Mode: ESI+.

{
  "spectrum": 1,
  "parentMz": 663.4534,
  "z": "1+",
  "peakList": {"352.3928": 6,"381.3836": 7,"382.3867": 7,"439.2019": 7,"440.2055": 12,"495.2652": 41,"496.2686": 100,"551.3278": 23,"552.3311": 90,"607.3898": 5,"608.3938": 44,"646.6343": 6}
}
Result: Ion formula C42H64O4P+; adduct and structure open. Retention time: 33.9 min.

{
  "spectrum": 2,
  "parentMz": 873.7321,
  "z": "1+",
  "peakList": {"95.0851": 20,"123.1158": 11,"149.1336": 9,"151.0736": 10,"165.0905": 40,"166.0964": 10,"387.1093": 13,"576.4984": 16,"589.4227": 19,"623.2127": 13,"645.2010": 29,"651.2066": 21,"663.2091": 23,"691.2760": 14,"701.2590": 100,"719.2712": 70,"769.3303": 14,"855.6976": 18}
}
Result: Low-mass fragments fit 123.1158 C9H15+, 95.0851 C7H11+. Formula: undetermined. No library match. Retention time: 33.9 min.

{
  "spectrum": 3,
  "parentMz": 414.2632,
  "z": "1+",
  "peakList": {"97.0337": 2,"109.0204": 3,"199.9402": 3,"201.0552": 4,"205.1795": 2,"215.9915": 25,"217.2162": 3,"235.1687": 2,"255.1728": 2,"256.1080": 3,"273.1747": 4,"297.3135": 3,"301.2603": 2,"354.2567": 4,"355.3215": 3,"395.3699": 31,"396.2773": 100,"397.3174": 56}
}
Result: Ion formula C25H36NO4+; adduct and structure open. A better scan would help confirm this. Much of the strong signal is not assigned to this ion. Retention time: 33.8 min.

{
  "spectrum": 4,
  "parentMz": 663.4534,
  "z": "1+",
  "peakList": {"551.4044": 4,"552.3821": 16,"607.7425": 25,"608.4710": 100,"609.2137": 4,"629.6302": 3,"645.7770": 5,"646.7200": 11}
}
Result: Ion formula C42H64O4P+; adduct and structure open. A better scan would help confirm this. Much of the strong signal is not assigned to this ion. Retention time: 33.9 min.

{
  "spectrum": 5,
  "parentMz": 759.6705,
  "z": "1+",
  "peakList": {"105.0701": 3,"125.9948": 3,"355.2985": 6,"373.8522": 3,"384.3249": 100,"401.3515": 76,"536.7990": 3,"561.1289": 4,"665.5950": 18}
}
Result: Ranked ion formulas (unconfirmed): C44H92N2O5P+, score 0.20; C51H87N2O2+, score 0.11. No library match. Retention time: 34.0 min.

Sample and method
Source given for the study: soil microbial community
MS platform: LTQ Orbitrap Velos Pro
This injection: method: LC-MS/MS positive mode, reversed-phase lipidomics; time: 0 min after wet-up; treatment: dry soil, no rewetting; material: arid grassland soil
Dataset: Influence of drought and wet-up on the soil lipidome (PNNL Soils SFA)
